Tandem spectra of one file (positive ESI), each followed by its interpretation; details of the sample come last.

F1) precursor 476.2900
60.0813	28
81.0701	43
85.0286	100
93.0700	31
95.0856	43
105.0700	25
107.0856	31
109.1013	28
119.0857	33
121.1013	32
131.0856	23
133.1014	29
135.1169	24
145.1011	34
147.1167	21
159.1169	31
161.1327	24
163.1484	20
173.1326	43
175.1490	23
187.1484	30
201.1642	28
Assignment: Ranked ion formulas (unconfirmed): C29H38N3O3+ (score 0.09, explains 100%). Fragments with one fitting formula: 173.1326 C13H17+, 163.1484 C12H19+, 161.1327 C12H17+, 159.1169 C12H15+, 147.1167 C11H15+, 145.1011 C11H13+, 135.1169 C10H15+, 133.1014 C10H13+, 131.0856 C10H11+, 119.0857 C9H11+, 109.1013 C8H13+, 107.0856 C8H11+, 105.0700 C8H9+, 95.0856 C7H11+, 93.0700 C7H9+, 85.0286 C4H5O2+, 81.0701 C6H9+, 60.0813 C3H10N+. Commonly read as 85.0286 (the acylcarnitine marker), though other structures fit. It comes off at 254 s.

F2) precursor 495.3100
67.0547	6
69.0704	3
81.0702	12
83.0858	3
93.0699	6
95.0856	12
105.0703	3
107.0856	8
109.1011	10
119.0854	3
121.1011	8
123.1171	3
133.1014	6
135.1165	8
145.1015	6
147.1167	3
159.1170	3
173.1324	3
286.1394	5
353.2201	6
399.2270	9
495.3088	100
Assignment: Fragments with one fitting formula: 173.1324 C13H17+, 159.1170 C12H15+, 147.1167 C11H15+, 145.1015 C11H13+, 135.1165 C10H15+, 133.1014 C10H13+, 123.1171 C9H15+, 119.0854 C9H11+, 109.1011 C8H13+, 107.0856 C8H11+, 105.0703 C8H9+, 95.0856 C7H11+, 93.0699 C7H9+, 83.0858 C6H11+, 81.0702 C6H9+, 69.0704 C5H9+, 67.0547 C5H7+. It comes off at 255 s.

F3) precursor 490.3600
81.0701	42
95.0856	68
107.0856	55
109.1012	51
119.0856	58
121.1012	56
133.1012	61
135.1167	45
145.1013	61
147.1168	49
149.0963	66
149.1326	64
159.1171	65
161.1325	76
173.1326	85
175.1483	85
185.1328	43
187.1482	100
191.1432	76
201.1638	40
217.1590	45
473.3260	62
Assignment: Fragments with one fitting formula: 173.1326 C13H17+, 161.1325 C12H17+, 159.1171 C12H15+, 149.1326 C11H17+, 147.1168 C11H15+, 145.1013 C11H13+, 135.1167 C10H15+, 133.1012 C10H13+, 119.0856 C9H11+, 109.1012 C8H13+, 107.0856 C8H11+, 95.0856 C7H11+, 81.0701 C6H9+. It comes off at 255 s.

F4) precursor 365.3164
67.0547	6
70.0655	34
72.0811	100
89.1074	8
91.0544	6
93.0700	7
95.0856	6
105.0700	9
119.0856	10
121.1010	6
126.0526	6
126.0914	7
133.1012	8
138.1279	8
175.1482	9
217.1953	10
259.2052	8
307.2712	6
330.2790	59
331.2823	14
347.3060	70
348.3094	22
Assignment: A weak lead: FA 18:3;O amide of putrescine, C22H40N2O2, [M+H]+. Confidence 0.81. It comes off at 256 s.
Assigned peaks: 67.0547: C5H7+; 70.0655: C4H8N+; 72.0811: C4H10N+; 89.1074: C4H13N2+; 91.0544: C7H7+; 93.0700: C7H9+; 95.0856: C7H11+; 105.0700: C8H9+; 119.0856: C9H11+; 126.0914: C7H12NO+; 133.1012: C10H13+; 138.1279: C9H16N+; 175.1482: C13H19+; 217.1953: C16H25+; 330.2790: C22H36NO+; 347.3060: C22H39N2O+

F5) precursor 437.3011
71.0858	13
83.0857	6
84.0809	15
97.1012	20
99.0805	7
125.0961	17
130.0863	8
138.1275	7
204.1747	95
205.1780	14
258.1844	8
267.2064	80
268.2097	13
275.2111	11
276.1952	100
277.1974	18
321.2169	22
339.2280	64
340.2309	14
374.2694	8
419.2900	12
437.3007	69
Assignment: Ion formula probably C24H41N2O5+. Confidence 0.64. It comes off at 257 s.
Assigned peaks: 71.0858: C5H11+; 83.0857: C6H11+; 84.0809: C5H10N+; 97.1012: C7H13+; 99.0805: C6H11O+; 125.0961: C8H13O+; 130.0863: C6H12NO2+; 138.1275: C9H16N+; 204.1747: C14H22N+; 258.1844: C17H24NO+; 267.2064: C15H27N2O2+; 275.2111: C17H27N2O+; 276.1952: C17H26NO2+; 321.2169: C18H29N2O3+; 339.2280: C18H31N2O4+; 374.2694: C23H36NO3+; 419.2900: C24H39N2O4+; 437.3007: precursor

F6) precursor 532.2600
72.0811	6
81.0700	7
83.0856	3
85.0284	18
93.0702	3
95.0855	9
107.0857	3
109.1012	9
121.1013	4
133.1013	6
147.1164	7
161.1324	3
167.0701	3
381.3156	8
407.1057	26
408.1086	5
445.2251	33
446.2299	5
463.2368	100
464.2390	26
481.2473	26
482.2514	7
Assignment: Fragments with one fitting formula: 147.1164 C11H15+, 133.1013 C10H13+, 109.1012 C8H13+, 95.0855 C7H11+, 85.0284 C4H5O2+, 81.0700 C6H9+, 72.0811 C4H10N+. It comes off at 257 s.

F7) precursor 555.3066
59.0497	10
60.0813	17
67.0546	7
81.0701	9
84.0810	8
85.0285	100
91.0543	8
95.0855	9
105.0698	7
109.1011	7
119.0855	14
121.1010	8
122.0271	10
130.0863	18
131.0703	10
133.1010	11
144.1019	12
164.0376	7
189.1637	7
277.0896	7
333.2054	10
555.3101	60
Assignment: Ranked ion formulas (unconfirmed): C31H43N2O7+ (score 0.09, explains 95%). Fragments with one fitting formula: 133.1010 C10H13+, 119.0855 C9H11+, 109.1011 C8H13+, 105.0698 C8H9+, 95.0855 C7H11+, 91.0543 C7H7+, 85.0285 C4H5O2+, 84.0810 C5H10N+, 81.0701 C6H9+, 67.0546 C5H7+, 60.0813 C3H10N+, 59.0497 C3H7O+. Commonly read as 85.0285 (the acylcarnitine marker), though other structures fit. It comes off at 257 s.

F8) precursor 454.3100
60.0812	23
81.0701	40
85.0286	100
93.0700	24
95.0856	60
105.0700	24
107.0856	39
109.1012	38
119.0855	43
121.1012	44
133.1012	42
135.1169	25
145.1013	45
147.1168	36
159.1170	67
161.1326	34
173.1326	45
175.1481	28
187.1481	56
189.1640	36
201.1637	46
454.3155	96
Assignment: Fragments with one fitting formula: 173.1326 C13H17+, 161.1326 C12H17+, 159.1170 C12H15+, 147.1168 C11H15+, 145.1013 C11H13+, 135.1169 C10H15+, 133.1012 C10H13+, 119.0855 C9H11+, 109.1012 C8H13+, 107.0856 C8H11+, 105.0700 C8H9+, 95.0856 C7H11+, 93.0700 C7H9+, 85.0286 C4H5O2+, 81.0701 C6H9+, 60.0812 C3H10N+. Commonly read as 85.0286 (the acylcarnitine marker), though other structures fit. It comes off at 258 s.

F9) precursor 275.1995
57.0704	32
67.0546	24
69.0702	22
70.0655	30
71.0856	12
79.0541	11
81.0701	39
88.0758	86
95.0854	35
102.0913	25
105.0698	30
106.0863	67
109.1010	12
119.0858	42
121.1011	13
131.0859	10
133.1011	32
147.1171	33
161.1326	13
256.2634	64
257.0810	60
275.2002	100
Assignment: Fragments with one fitting formula: 161.1326 C12H17+, 147.1171 C11H15+, 133.1011 C10H13+, 131.0859 C10H11+, 119.0858 C9H11+, 109.1010 C8H13+, 105.0698 C8H9+, 95.0854 C7H11+, 81.0701 C6H9+, 79.0541 C6H7+, 71.0856 C5H11+, 70.0655 C4H8N+, 69.0702 C5H9+, 67.0546 C5H7+, 57.0704 C4H9+. Commonly read as 70.0655 (proline immonium), though other structures fit. It comes off at 258 s.

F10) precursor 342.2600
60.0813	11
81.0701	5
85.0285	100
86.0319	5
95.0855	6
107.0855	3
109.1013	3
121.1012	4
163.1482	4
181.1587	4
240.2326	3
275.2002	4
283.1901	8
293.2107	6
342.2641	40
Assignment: Fragments with one fitting formula: 95.0855 C7H11+, 85.0285 C4H5O2+, 60.0813 C3H10N+. Commonly read as 85.0285 (the acylcarnitine marker), though other structures fit. It comes off at 259 s.

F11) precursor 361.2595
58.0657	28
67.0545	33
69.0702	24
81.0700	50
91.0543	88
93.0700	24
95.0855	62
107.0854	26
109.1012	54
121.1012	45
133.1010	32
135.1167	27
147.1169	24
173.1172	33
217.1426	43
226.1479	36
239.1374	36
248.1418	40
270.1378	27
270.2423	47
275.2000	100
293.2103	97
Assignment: Ion C19H37O6+, likely [M+H]+ of C19H36O6; structure open. Class: Fatty Acyls. This scan alone may not settle the call. Confidence 0.91. It comes off at 259 s.
Assigned peaks: 67.0545: C5H7+; 69.0702: C5H9+; 81.0700: C6H9+; 91.0543: C7H7+; 93.0700: C7H9+; 95.0855: C7H11+; 107.0854: C8H11+; 109.1012: C8H13+; 133.1010: C10H13+; 135.1167: C10H15+; 147.1169: C11H15+; 173.1172: C9H17O3+; 217.1426: C11H21O4+; 275.2000: C18H27O2+; 293.2103: C18H29O3+

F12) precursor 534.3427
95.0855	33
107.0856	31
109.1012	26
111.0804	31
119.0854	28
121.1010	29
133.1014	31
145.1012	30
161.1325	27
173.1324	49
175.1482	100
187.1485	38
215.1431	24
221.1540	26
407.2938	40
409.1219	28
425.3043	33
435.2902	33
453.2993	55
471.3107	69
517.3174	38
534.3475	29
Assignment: Ion C30H48NO7+, likely [M+NH4]+ of C30H44O7; structure open. Confidence 0.74. It comes off at 261 s.
Assigned peaks: 95.0855: C7H11+; 107.0856: C8H11+; 109.1012: C8H13+; 111.0804: C7H11O+; 119.0854: C9H11+; 133.1014: C10H13+; 145.1012: C11H13+; 161.1325: C12H17+; 173.1324: C13H17+; 175.1482: C13H19+; 187.1485: C14H19+; 215.1431: C15H19O+; 221.1540: C14H21O2+; 407.2938: C28H39O2+; 425.3043: C28H41O3+; 435.2902: C29H39O3+; 453.2993: C29H41O4+; 471.3107: C29H43O5+; 517.3174: C30H45O7+; 534.3475: precursor

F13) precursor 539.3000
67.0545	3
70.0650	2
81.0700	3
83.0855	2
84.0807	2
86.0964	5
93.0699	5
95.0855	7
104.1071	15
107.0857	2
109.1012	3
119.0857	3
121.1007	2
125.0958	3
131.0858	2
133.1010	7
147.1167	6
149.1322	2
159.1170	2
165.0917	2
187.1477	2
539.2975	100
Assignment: Fragments with one fitting formula: 159.1170 C12H15+, 149.1322 C11H17+, 147.1167 C11H15+, 133.1010 C10H13+, 131.0858 C10H11+, 119.0857 C9H11+, 109.1012 C8H13+, 107.0857 C8H11+, 104.1071 C5H14NO+, 95.0855 C7H11+, 93.0699 C7H9+, 86.0964 C5H12N+, 84.0807 C5H10N+, 83.0855 C6H11+, 81.0700 C6H9+, 70.0650 C4H8N+, 67.0545 C5H7+. Commonly read as 104.1071 (choline), 86.0964 (leucine or isoleucine immonium), 70.0650 (proline immonium), though other structures fit. It comes off at 261 s.

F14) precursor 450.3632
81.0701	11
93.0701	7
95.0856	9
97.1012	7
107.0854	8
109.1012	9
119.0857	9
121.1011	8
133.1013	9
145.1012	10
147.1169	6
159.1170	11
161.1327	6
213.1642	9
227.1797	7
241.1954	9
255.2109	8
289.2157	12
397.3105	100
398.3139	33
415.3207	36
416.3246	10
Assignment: Fragments with one fitting formula: 161.1327 C12H17+, 159.1170 C12H15+, 147.1169 C11H15+, 145.1012 C11H13+, 133.1013 C10H13+, 119.0857 C9H11+, 109.1012 C8H13+, 107.0854 C8H11+, 97.1012 C7H13+, 95.0856 C7H11+, 93.0701 C7H9+, 81.0701 C6H9+. It comes off at 262 s.

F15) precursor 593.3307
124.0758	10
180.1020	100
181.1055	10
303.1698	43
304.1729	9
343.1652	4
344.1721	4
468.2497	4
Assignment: Tentatively Urobilinogen, CCC1=C(C)C(Cc2[nH]c(Cc3[nH]c(CC4NC(=O)C(C)=C4CC)c(C)c3CCC(=O)O)c(CCC(=O)O)c2C)NC1=O (C33H44N4O6, [M+H]+). Class: Tetrapyrroles and derivatives. Confidence 0.65. It comes off at 264 s.
Assigned peaks: 124.0758: C7H10NO+; 180.1020: C10H14NO2+; 303.1698: C17H23N2O3+; 468.2497: C26H34N3O5+
Ranked candidates for C33H44N4O6 [M+H]+: Urobilinogen, CCC1=C(C)C(Cc2[nH]c(Cc3[nH]c(CC4NC(=O)C(C)=C4CC)c(C)c3CCC(=O)O)c(CCC(=O)O)c2C)NC1=O (0.65); CCC1=C(C)C(Cc2[nH]c(Cc3[nH]c(CC4NC(=O)C(CC)=C4C)c(C)c3CCC(=O)O)c(CCC(=O)O)c2C)NC1=O (0.06); not listed (0.29)

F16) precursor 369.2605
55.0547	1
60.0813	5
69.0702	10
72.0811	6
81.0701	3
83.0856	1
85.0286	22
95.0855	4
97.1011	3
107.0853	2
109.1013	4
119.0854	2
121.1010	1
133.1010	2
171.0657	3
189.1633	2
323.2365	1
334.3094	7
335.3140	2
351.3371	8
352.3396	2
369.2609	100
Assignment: Fragments with one fitting formula: 133.1010 C10H13+, 119.0854 C9H11+, 109.1013 C8H13+, 107.0853 C8H11+, 97.1011 C7H13+, 95.0855 C7H11+, 85.0286 C4H5O2+, 83.0856 C6H11+, 81.0701 C6H9+, 72.0811 C4H10N+, 69.0702 C5H9+, 60.0813 C3H10N+, 55.0547 C4H7+. Commonly read as 85.0286 (the acylcarnitine marker), though other structures fit. It comes off at 264 s.

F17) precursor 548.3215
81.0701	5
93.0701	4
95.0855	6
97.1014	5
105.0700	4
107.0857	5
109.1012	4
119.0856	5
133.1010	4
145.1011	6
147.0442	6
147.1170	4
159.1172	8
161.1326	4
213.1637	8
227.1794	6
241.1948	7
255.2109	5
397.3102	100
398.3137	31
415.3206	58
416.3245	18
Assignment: Ion C27H50NO8S+, likely [M+NH4]+ of C27H46O8S; structure open. It comes off at 264 s.

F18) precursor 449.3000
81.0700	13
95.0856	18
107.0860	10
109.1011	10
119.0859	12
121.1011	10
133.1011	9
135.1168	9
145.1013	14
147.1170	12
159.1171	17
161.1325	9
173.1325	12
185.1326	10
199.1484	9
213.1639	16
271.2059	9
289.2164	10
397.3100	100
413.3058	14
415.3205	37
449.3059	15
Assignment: Ion formula probably C28H42NaO3+. This ion alone may not settle the call. Confidence 0.60. It comes off at 265 s.
Assigned peaks: 81.0700: C6H9+; 95.0856: C7H11+; 107.0860: C8H11+; 109.1011: C8H13+; 119.0859: C9H11+; 133.1011: C10H13+; 135.1168: C10H15+; 145.1013: C11H13+; 147.1170: C11H15+; 159.1171: C12H15+; 161.1325: C12H17+; 173.1325: C13H17+; 185.1326: C14H17+; 199.1484: C15H19+; 213.1639: C16H21+; 271.2059: C19H27O+; 289.2164: C19H29O2+; 449.3059: precursor

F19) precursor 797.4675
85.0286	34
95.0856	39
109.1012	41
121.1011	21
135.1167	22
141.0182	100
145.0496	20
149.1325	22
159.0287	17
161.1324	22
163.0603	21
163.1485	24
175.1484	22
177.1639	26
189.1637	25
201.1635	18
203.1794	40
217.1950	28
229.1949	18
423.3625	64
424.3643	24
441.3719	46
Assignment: [M+H]+ of C42H68O14; a weak lead is Soyasaponin III, CC1(C)CC(O)C2(C)CCC3(C)C(=CCC4C5(C)CCC(OC6OC(C(=O)O)C(O)C(O)C6OC6OC(CO)C(O)C(O)C6O)C(C)(CO)C5CCC43C)C2C1 or something close to it. Confidence 0.52. It comes off at 265 s.
Assigned peaks: 85.0286: C4H5O2+; 95.0856: C7H11+; 109.1012: C8H13+; 135.1167: C10H15+; 141.0182: C6H5O4+; 145.0496: C6H9O4+; 149.1325: C11H17+; 159.0287: C6H7O5+; 161.1324: C12H17+; 163.0603: C6H11O5+; 163.1485: C12H19+; 175.1484: C13H19+; 177.1639: C13H21+; 189.1637: C14H21+; 201.1635: C15H21+; 203.1794: C15H23+; 217.1950: C16H25+; 229.1949: C17H25+; 423.3625: C30H47O+; 441.3719: C30H49O2+
Ranked candidates for C42H68O14 [M+H]+: Soyasaponin III, CC1(C)CC(O)C2(C)CCC3(C)C(=CCC4C5(C)CCC(OC6OC(C(=O)O)C(O)C(O)C6OC6OC(CO)C(O)C(O)C6O)C(C)(CO)C5CCC43C)C2C1 (0.29); not listed (0.71)

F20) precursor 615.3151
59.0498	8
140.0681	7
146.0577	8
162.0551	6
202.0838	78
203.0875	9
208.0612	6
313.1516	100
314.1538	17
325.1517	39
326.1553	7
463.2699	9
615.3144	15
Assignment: Likely Urobilinogen, CCC1=C(C)C(Cc2[nH]c(Cc3[nH]c(CC4NC(=O)C(C)=C4CC)c(C)c3CCC(=O)O)c(CCC(=O)O)c2C)NC1=O (C33H44N4O6, [M+Na]+). Confidence 0.71. It comes off at 266 s.
Assigned peaks: 59.0498: C3H7O+; 140.0681: C5H11NNaO2+; 146.0577: C7H9NNaO+; 162.0551: C9H8NO2+; 208.0612: C10H10NO4+; 615.3144: precursor
Ranked candidates for C33H44N4O6 [M+Na]+: Urobilinogen, CCC1=C(C)C(Cc2[nH]c(Cc3[nH]c(CC4NC(=O)C(C)=C4CC)c(C)c3CCC(=O)O)c(CCC(=O)O)c2C)NC1=O (0.71); CCC1=C(C)C(Cc2[nH]c(Cc3[nH]c(CC4NC(=O)C(CC)=C4C)c(C)c3CCC(=O)O)c(CCC(=O)O)c2C)NC1=O (0.08); not listed (0.21)

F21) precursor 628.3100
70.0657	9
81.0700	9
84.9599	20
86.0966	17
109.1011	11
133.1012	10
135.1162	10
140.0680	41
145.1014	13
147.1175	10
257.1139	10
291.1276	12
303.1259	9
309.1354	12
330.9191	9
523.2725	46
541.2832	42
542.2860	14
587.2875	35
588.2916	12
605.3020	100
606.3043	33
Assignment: Fragments with one fitting formula: 147.1175 C11H15+, 145.1014 C11H13+, 133.1012 C10H13+, 109.1011 C8H13+, 86.0966 C5H12N+, 81.0700 C6H9+, 70.0657 C4H8N+. Commonly read as 86.0966 (leucine or isoleucine immonium), though other structures fit. It comes off at 266 s.

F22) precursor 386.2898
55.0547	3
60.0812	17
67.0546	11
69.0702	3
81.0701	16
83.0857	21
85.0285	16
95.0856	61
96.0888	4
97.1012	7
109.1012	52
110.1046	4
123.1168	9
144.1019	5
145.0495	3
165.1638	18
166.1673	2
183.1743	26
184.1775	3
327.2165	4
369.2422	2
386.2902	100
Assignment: Ion C21H40NO5+, likely [M+H]+ of C21H39NO5; structure open. Confidence 0.84. It comes off at 266 s.
Assigned peaks: 55.0547: C4H7+; 60.0812: C3H10N+; 67.0546: C5H7+; 69.0702: C5H9+; 81.0701: C6H9+; 83.0857: C6H11+; 85.0285: C4H5O2+; 95.0856: C7H11+; 97.1012: C7H13+; 109.1012: C8H13+; 123.1168: C9H15+; 144.1019: C7H14NO2+; 145.0495: C6H9O4+; 165.1638: C12H21+; 183.1743: C12H23O+; 327.2165: C18H31O5+; 386.2902: precursor

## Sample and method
Sample origin: Mus musculus
MS platform: Q Exactive
Preparation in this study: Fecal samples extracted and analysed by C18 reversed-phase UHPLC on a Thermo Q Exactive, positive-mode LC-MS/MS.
Sample: strain: C57BL/6N; latitude and longitude as deposited: 42.06 N, 87.67 W; medium: regular chow diet; material: feces; time: day 2 of sleep disruption; treatment: control (no sleep disruption); method: C18 RP UHPLC, Q Exactive, positive mode
Dataset: ONR MouseStudy
Accession: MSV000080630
